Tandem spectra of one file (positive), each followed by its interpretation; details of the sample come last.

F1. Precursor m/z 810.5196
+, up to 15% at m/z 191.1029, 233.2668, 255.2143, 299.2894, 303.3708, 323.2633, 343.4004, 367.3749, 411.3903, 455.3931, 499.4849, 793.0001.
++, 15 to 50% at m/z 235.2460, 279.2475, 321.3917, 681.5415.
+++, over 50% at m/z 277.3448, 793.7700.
Composition C40H76NO15+; not identified further. This scan alone may not settle the call. Much of the strong signal is not assigned to this ion. tR 893 s.

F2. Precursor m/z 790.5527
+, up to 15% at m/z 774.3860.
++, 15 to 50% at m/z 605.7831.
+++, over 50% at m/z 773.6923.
Ion formula probably C38H80NO15+. This scan alone may not settle the call. Much of the strong signal is not assigned to this ion. tR 898 s.

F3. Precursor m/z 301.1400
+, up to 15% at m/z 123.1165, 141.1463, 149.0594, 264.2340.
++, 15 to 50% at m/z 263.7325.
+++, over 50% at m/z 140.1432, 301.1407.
Ion formula probably C16H22NaO4+. This ion alone may not settle the call. tR 898 s.

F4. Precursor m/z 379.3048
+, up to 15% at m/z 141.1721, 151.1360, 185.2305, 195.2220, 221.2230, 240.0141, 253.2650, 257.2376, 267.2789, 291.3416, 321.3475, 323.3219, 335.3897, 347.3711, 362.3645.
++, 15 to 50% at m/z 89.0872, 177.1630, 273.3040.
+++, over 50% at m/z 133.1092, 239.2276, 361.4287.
Composition C20H43O6+; not identified further. This scan alone may not settle the call. Much of the strong signal is not assigned to this ion. tR 904 s.

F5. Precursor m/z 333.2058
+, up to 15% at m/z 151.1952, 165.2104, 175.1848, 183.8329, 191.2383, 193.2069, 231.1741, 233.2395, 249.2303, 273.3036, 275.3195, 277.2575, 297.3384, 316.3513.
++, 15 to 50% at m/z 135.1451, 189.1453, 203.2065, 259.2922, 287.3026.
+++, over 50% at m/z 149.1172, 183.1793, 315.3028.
Composition C20H29O4+; not identified further. This scan alone may not settle the call. Much of the strong signal is not assigned to this ion. tR 904 s.

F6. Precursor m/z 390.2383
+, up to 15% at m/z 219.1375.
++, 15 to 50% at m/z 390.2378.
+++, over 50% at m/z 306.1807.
Ion C21H32N3O4+, likely [M+H]+ of C21H31N3O4; structure open. tR 915 s.
Assigned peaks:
219.1375 = C14H19O2+
306.1807 = C16H24N3O3+
390.2378 = C21H32N3O4+ precursor

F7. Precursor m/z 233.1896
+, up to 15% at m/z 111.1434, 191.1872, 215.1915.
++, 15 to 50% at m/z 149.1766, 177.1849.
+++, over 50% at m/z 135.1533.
Composition C16H25O+; not identified further. This scan alone may not settle the call. Much of the strong signal is not assigned to this ion. tR 918 s.

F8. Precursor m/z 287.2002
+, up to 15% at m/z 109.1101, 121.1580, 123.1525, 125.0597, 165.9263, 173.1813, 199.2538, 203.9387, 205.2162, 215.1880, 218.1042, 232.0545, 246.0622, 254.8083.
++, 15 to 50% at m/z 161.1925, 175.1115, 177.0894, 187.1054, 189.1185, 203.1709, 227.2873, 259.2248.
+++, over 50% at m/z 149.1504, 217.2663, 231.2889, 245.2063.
Composition C19H27O2+; not identified further. This scan alone may not settle the call. Much of the strong signal is not assigned to this ion. tR 918 s.

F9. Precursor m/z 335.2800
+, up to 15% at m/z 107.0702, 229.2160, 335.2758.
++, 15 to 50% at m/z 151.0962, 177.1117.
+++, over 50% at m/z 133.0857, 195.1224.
[M+H]+ of C18H38O5; a weak lead is 2-[2-[2-(2-decoxyethoxy)ethoxy]ethoxy]ethanol, CCCCCCCCCCOCCOCCOCCOCCO or something close to it. Likely class: Organooxygen compounds. tR 919 s.
Candidates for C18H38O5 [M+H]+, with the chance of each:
0.63 2-[2-[2-(2-decoxyethoxy)ethoxy]ethoxy]ethanol, CCCCCCCCCCOCCOCCOCCOCCO
0.05 2-[2-[2-[2-(8-methylnonoxy)ethoxy]ethoxy]ethoxy]ethanol, CC(C)CCCCCCCOCCOCCOCCOCCO
0.32 other
Assigned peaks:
107.0702 = C4H11O3+
151.0962 = C6H15O4+
195.1224 = C8H19O5+
229.2160 = C14H29O2+
335.2758 = C18H39O5+ precursor

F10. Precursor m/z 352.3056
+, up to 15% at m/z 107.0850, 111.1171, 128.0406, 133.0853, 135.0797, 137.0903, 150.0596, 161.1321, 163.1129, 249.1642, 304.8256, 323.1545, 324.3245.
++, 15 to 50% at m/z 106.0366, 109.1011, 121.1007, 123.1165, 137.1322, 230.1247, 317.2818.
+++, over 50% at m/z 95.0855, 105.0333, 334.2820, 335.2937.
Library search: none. No confident formula. Low-mass fragments fit 137.1322 C10H17+, 123.1165 C9H15+, 121.1007 C9H13+, 111.1171 C8H15+, 109.1011 C8H13+, 107.0850 C8H11+, 95.0855 C7H11+. tR 921 s.

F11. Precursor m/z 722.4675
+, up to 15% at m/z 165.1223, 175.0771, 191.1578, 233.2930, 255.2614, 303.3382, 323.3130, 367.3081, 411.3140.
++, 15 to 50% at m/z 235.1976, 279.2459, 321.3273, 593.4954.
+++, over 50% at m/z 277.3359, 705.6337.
Composition C36H68NO13+; not identified further. This scan alone may not settle the call. Much of the strong signal is not assigned to this ion. tR 926 s.

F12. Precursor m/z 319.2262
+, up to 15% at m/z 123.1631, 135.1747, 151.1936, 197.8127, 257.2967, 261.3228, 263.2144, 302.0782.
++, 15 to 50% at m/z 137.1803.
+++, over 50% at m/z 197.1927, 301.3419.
Composition C20H31O3+; not identified further. This scan alone may not settle the call. Much of the strong signal is not assigned to this ion. tR 933 s.

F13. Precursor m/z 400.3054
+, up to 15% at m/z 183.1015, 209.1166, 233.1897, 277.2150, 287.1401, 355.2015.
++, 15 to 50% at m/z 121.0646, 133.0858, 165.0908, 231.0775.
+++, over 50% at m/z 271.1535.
[M+NH4]+ of C22H38O5, probably Triton X-45(n=4), CC(C)(C)CC(C)(C)c1ccc(OCCOCCOCCOCCO)cc1. tR 934 s.
Candidates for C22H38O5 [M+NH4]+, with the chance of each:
0.73 Triton X-45(n=4), CC(C)(C)CC(C)(C)c1ccc(OCCOCCOCCOCCO)cc1
0.04 CCCCCC(C)(C)c1ccc(OCCOCCOCCOCCO)cc1
0.23 other
Assigned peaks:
121.0646 = C8H9O+
165.0908 = C10H13O2+
183.1015 = C10H15O3+
209.1166 = C12H17O3+
271.1535 = C14H23O5+ (piece *c1ccc(OCCOCCOCCOCCO)cc1)

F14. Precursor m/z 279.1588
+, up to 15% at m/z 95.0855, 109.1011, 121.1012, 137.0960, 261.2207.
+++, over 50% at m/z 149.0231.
Ion C16H23O4+, likely [M+H]+ of C16H22O4; structure open. Likely class: Benzene and substituted derivatives. tR 935 s.
Candidates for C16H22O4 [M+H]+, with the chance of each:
0.30 Dibutyl phthalate, CCCCOC(=O)c1ccccc1C(=O)OCCCC
0.07 Diisobutyl phthalate, CC(C)COC(=O)c1ccccc1C(=O)OCC(C)C
0.05 MEHP, CCCCC(CC)COC(=O)c1ccccc1C(=O)O
0.58 other
Assigned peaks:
95.0855 = C7H11+
109.1011 = C8H13+
121.1012 = C9H13+
137.0960 = C9H13O+
149.0231 = C8H5O3+

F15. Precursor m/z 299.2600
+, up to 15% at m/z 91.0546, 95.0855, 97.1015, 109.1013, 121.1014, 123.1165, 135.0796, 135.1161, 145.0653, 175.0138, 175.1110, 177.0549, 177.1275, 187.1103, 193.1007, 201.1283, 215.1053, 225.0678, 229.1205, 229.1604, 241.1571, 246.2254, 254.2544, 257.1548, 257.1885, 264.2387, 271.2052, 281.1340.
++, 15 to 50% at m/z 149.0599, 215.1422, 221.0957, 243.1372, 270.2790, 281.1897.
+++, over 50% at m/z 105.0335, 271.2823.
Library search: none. No confident formula. Low-mass fragments fit 109.1013 C8H13+, 97.1015 C7H13+, 95.0855 C7H11+, 91.0546 C7H7+. tR 935 s.

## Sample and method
Species: Homo sapiens
MS platform: LTQ Orbitrap Velos
Time: 48 h
Treatment: icMERS-CoV infection
Material: primary human airway epithelial cells
Method: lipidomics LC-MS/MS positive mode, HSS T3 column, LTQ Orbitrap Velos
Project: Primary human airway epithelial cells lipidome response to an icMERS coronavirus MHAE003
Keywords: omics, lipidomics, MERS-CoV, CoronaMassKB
